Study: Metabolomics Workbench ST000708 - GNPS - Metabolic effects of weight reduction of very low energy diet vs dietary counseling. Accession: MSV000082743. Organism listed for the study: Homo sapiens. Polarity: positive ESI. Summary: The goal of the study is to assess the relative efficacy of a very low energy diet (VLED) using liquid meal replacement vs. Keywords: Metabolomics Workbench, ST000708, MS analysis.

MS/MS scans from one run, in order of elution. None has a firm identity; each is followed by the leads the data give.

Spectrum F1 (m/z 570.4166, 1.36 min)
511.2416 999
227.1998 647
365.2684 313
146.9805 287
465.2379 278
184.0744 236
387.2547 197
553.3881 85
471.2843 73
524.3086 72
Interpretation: Best ion formula, uncertain: C28H60NO10+.

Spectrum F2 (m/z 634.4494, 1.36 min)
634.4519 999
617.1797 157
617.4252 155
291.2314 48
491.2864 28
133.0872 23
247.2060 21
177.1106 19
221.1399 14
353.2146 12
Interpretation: The ion is C33H64NO10+. Likely class: Phenol ethers.
Fragment ions: 177.1106 = C8H17O4+; 247.2060 = C17H27O+; 291.2314 = C19H31O2+; 353.2146 = C16H33O8+; 491.2864 = C24H43O10+; 617.4252 = C33H61O10+; 634.4519 = precursor

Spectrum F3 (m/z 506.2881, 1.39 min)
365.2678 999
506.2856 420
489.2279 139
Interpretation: Best ion formula, uncertain: C24H45NO8P+.
Fragment ions: 365.2678 = C22H37O4+; 506.2856 = precursor

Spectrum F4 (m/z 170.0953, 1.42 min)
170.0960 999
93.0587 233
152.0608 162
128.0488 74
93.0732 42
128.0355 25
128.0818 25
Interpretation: Losses from the precursor: C3H6 to 128.0488. Fragments with one fitting formula: 128.0488 C9H6N+. No confident formula. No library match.

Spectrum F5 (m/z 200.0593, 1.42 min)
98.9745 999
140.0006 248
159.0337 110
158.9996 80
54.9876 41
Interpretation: Reads as calcium adduct ion (CaC7H14NO3+).

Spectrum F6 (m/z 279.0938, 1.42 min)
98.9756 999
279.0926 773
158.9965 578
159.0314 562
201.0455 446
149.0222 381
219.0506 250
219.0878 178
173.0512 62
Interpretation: The ion is C18H16OP+. Much of the strong signal is not assigned to this ion.

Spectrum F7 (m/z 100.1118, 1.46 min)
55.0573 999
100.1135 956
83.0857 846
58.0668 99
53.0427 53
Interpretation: Losses from the precursor: NH3 to 83.0857. Fragments with one fitting formula: 83.0857 C6H11+. No confident formula. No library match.

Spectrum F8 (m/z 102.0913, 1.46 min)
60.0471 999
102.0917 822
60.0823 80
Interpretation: Best ion formula, uncertain: C5H12NO+.

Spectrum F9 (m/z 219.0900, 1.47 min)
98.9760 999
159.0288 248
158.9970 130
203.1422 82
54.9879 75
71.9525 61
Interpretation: Reads as metal adduct ion.

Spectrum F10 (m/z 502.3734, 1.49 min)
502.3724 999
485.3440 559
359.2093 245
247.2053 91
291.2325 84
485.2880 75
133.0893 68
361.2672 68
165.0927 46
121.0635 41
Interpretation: Losses from the precursor: NH3 to 485.3440. No confident formula. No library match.

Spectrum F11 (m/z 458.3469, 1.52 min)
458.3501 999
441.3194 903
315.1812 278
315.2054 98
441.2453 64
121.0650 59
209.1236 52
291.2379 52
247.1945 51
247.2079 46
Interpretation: Losses from the precursor: NH3 to 441.3194. Formula candidates: C25H48NO6+ (58% of fragment height). Top candidate: [M+NH4]+ of C25H44O6. Assuming C25H48NO6+: main product ions: 441.3194 C25H45O6+, 315.1812 C16H27O6+, 121.0650 C8H9O+. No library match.

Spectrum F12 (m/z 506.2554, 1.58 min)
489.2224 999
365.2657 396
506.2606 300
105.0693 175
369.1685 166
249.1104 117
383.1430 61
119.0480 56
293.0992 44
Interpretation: Best ion formula, uncertain: C30H36NO6+.
Fragment ions: 105.0693 = C8H9+; 119.0480 = C8H7O+; 249.1104 = C14H17O4+; 293.0992 = C15H17O6+; 369.1685 = C22H25O5+; 489.2224 = C30H33O6+

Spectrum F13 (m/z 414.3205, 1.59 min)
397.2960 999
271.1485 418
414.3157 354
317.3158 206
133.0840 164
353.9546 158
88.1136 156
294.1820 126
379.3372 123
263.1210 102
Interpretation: No confident formula. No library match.

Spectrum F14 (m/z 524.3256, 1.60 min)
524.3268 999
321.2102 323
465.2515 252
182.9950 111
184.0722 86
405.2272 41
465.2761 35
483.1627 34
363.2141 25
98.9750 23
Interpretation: Losses from the precursor: C3H9N to 465.2515. Formula candidates: C25H50NO8S+ (82% of fragment height). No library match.

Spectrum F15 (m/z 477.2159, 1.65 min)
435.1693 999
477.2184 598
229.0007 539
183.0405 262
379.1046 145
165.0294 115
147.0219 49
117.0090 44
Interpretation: Best ion formula, uncertain: C22H39O7P2+. Likely class: Benzene and substituted derivatives.
Fragment ions: 229.0007 = C5H11O6P2+; 379.1046 = C15H25O7P2+; 435.1693 = C19H33O7P2+; 477.2184 = precursor

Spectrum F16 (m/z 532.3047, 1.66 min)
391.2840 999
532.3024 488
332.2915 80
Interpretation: Losses from the precursor: C2H8NO4P to 391.2840. Formula candidates: C26H47NO8P+ (85% of fragment height). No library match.

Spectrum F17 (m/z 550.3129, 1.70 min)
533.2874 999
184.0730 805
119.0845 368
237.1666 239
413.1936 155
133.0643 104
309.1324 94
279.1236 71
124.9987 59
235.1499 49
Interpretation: Losses from the precursor: NH3 to 533.2874. Fragments with one fitting formula: 119.0845 C9H11+. Formula candidates: C28H44N3O8+ (91% of fragment height). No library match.

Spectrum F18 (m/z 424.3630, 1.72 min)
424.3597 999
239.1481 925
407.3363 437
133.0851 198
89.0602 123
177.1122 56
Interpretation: [M+NH4]+ of C22H46O6; probably Laureth-5, CCCCCCCCCCCCOCCOCCOCCOCCOCCO or a near isomer. Likely class: Organooxygen compounds.
Chance of each structure for C22H46O6 [M+NH4]+: Laureth-5, CCCCCCCCCCCCOCCOCCOCCOCCOCCO, p=78%; CCCCCCCCCCC(C)OCCOCCOCCOCCOCCO, p=4%; something else, p=18%
Fragment ions: 239.1481 = C10H23O6+; 407.3363 = C22H47O6+; 424.3597 = precursor

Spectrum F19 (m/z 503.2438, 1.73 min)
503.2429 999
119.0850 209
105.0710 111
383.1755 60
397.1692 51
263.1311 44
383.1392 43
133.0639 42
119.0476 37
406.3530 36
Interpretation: Best ion formula, uncertain: C32H31N4O2+.
Fragment ions: 119.0476 = C6H5N3+•; 119.0850 = C9H11+; 133.0639 = C9H9O+; 263.1311 = C18H17NO+•; 383.1392 = C27H17N3+•; 383.1755 = C25H23N2O2+; 397.1692 = C29H21N2+; 503.2429 = precursor

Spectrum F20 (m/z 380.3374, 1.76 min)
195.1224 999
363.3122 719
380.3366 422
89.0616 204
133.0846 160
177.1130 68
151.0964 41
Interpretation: Tentatively 3,6,9,12-Tetraoxatetracosan-1-ol, CCCCCCCCCCCCOCCOCCOCCOCCO or a related isomer (C20H42O5, [M+NH4]+). A better scan would help confirm this.
Chance of each structure for C20H42O5 [M+NH4]+: 3,6,9,12-Tetraoxatetracosan-1-ol, CCCCCCCCCCCCOCCOCCOCCOCCO, p=58%; 2-[2-[2-[2-(3-methylundecoxy)ethoxy]ethoxy]ethoxy]ethanol, CCCCCCCCC(C)CCOCCOCCOCCOCCO, p=3%; something else, p=39%
Fragment ions: 151.0964 = C6H15O4+; 195.1224 = C8H19O5+; 380.3366 = precursor

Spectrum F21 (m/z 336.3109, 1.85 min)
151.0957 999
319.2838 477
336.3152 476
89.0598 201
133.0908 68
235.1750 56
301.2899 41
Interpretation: [M+NH4]+ of C18H38O4; probably Triethylene Glycol Monododecyl Ether, CCCCCCCCCCCCOCCOCCOCCO or a near isomer. Likely class: Organooxygen compounds.
Chance of each structure for C18H38O4 [M+NH4]+: Triethylene Glycol Monododecyl Ether, CCCCCCCCCCCCOCCOCCOCCO, p=79%; 2-[2-[2-(10-methylundecoxy)ethoxy]ethoxy]ethanol, CC(C)CCCCCCCCCOCCOCCOCCO, p=3%; something else, p=18%
Fragment ions: 151.0957 = C6H15O4+; 319.2838 = C18H39O4+

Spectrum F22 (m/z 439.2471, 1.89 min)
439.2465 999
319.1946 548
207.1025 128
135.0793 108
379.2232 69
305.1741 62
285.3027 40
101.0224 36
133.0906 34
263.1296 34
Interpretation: Losses from the precursor: C2H4O2 to 379.2232. Fragments with one fitting formula: 101.0224 C4H5O3+. No confident formula. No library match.

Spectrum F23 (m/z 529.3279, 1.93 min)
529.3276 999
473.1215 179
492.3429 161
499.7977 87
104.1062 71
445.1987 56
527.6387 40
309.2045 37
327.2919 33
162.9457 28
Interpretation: Fragments with one fitting formula: 104.1062 C5H14NO+. Commonly read as 104.1062 (choline), though other structures fit. No confident formula. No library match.

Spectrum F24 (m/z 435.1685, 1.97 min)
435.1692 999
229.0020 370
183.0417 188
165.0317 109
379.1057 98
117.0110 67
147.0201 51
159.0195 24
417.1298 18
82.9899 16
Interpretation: C19H33O7P2+; most likely C19H32O7P2 as [M+H]+. No structure assigned.
Chance of each structure for C19H32O7P2 [M+H]+: CC(C)(C)c1ccc(OP2OCC(CO)(COP(O)O)CO2)c(C(C)(C)C)c1 (in silico), p=18%; something else, p=82%
Fragment ions: 82.9899 = H4O3P+; 147.0201 = C5H8O3P+; 159.0195 = C6H8O3P+; 165.0317 = C5H10O4P+; 229.0020 = C5H11O6P2+; 379.1057 = C15H25O7P2+; 435.1692 = precursor

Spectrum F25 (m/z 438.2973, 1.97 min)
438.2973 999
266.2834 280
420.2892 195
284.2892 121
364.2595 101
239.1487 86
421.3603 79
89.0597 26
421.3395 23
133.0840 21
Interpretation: Best ion formula, uncertain: C21H45NO6P+. The call may need more than this one scan.

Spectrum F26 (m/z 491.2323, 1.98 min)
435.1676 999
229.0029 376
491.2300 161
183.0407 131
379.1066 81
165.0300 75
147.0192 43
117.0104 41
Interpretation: Best ion formula, uncertain: C23H41O7P2+. Likely class: Benzene and substituted derivatives.
Fragment ions: 147.0192 = C5H8O3P+; 165.0300 = C5H10O4P+; 379.1066 = C15H25O7P2+; 435.1676 = C19H33O7P2+; 491.2300 = precursor

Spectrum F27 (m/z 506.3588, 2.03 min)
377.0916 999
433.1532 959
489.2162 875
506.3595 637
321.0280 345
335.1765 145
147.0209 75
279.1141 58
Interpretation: Best ion formula, uncertain: C26H53NO6P+. Much of the strong signal is not assigned to this ion.

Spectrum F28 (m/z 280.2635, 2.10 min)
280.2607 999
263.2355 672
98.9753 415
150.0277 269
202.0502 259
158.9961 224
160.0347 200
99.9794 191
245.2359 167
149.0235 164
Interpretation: Best ion formula, uncertain: C18H34NO+. Much of the strong signal is not assigned to this ion.

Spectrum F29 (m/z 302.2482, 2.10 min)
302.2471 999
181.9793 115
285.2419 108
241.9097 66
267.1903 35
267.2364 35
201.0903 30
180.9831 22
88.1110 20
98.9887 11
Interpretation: Best ion formula, uncertain: C20H32NO+.

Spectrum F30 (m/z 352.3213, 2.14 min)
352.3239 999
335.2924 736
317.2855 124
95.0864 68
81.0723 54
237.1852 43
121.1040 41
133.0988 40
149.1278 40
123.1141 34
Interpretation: Losses from the precursor: NH3 to 335.2924. Formula candidates: C22H42NO2+ (41% of fragment height). Top candidate: [M+H]+ of C22H41NO2. Assuming C22H42NO2+: peaks explained: 335.2924 C22H39O2+, 237.1852 C15H25O2+, 95.0864 C7H11+. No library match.
